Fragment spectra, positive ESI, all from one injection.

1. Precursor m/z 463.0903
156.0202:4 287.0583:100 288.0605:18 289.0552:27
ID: C21H20ClN2O8+; most likely C21H19ClN2O8 as [M+H]+. No structure assigned. tR 2.9 min.
Annotated peaks: 287.0583 C15H12ClN2O2+
Chance of each structure for C21H19ClN2O8 [M+H]+: Oxazepam glucuronide, O=C1Nc2ccc(Cl)cc2C(c2ccccc2)=NC1OC1OC(C(=O)O)C(O)C(O)C1O (26%); other (74%)

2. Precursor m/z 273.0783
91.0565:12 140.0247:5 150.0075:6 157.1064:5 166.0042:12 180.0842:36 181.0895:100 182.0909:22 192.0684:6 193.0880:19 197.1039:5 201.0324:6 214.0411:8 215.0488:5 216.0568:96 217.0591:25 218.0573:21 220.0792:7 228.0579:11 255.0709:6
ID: Tentative composition C15H14ClN2O+. tR 3.5 min.
Annotated peaks: 181.0895 C13H11N+•; 193.0880 C14H11N+•; 214.0411 C13H9ClN+ (loss of C2H5NO); 216.0568 C13H11ClN+ (loss of C2H3NO); 228.0579 C14H11ClN+ (loss of CH3NO)

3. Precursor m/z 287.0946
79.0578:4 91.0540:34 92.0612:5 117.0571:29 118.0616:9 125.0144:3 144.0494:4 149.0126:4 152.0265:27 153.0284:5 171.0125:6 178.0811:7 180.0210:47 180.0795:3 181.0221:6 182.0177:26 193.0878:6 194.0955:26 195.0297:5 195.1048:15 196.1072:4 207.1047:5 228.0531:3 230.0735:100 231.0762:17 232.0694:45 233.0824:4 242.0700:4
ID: C16H16ClN2O+; most likely C16H15ClN2O as [M+H]+. No structure assigned. tR 3.8 min.
Annotated peaks: 91.0540 C7H7+; 117.0571 C8H7N+•; 152.0265 C8H7ClN+; 180.0210 C9H7ClNO+; 195.1048 C14H13N+•; 230.0735 C14H13ClN+ (loss of C2H3NO)
Chance of each structure for C16H15ClN2O [M+H]+: CN1C(=O)CNC(c2ccccc2)c2cc(Cl)ccc21 (44%); 6-chloro-1,3-dimethyl-4-phenyl-4H-quinazolin-2-one, CN1C(=O)N(C)C(c2ccccc2)c2cc(Cl)ccc21 (6%); other (50%)

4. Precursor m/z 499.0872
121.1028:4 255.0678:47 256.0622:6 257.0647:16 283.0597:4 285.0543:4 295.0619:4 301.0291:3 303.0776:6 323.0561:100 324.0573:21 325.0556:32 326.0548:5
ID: [M+Na]+ of C22H21ClN2O8; a weak lead is CN1C(=O)C(OC2OC(C(=O)O)C(O)C(O)C2O)N=C(c2ccccc2)c2cc(Cl)ccc21 or something close to it. tR 4.2 min.
Annotated peaks: 256.0622 C14H10NO4+; 323.0561 C16H13ClN2NaO2+; 325.0556 C12H15ClN2NaO5+; 326.0548 C16H14ClNNaO3+
Chance of each structure for C22H21ClN2O8 [M+Na]+: CN1C(=O)C(OC2OC(C(=O)O)C(O)C(O)C2O)N=C(c2ccccc2)c2cc(Cl)ccc21 (65%); other (35%)

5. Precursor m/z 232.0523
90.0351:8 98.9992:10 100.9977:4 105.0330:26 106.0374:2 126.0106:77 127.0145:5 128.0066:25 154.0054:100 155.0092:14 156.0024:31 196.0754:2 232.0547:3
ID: [M+H]+ of C13H10ClNO, probably 2-Amino-5-chlorobenzophenone, Nc1ccc(Cl)cc1C(=O)c1ccccc1. tR 5.9 min.
Annotated peaks: 98.9992 C5H4Cl+; 105.0330 C7H5O+ benzoyl; 126.0106 C6H5ClN+ from *c1cc(Cl)ccc1N; 154.0054 C7H5ClNO+ from *C(=O)c1cc(Cl)ccc1N; 232.0547 C13H11ClNO+ precursor
Chance of each structure for C13H10ClNO [M+H]+: 2-Amino-5-chlorobenzophenone, Nc1ccc(Cl)cc1C(=O)c1ccccc1 (72%); (2-amino-4-chlorophenyl)-phenylmethanone, Nc1cc(Cl)ccc1C(=O)c1ccccc1 (4%); other (24%)

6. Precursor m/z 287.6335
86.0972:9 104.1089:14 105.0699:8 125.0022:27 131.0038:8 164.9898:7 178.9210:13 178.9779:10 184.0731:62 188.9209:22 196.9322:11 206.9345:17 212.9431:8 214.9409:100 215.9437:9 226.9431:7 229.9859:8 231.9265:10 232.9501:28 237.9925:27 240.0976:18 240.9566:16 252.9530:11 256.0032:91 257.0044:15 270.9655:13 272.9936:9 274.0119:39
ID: By mass alone: 86.0972 C5H12N+. No confident formula. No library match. tR 6.3 min.

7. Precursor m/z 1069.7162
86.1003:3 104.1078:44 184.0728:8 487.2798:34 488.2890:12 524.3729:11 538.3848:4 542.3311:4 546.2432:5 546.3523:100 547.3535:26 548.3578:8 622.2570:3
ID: Composition C52H108N2NaO14P2+; not identified further. Much of the strong signal is not assigned to this ion. tR 7.3 min.

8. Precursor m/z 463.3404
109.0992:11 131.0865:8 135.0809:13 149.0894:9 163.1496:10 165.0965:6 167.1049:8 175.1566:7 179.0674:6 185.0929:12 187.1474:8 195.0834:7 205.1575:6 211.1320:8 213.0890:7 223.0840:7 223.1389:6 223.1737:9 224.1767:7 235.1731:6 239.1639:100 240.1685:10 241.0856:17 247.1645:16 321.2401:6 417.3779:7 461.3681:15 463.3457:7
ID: By mass alone: 135.0809 C9H11O+, 131.0865 C10H11+. No confident formula. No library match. tR 8.2 min.

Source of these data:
Organism or sample type: Homo sapiens
MS platform: maXis
Material: plasma
Title: S aureus infection biomarkers
Accession: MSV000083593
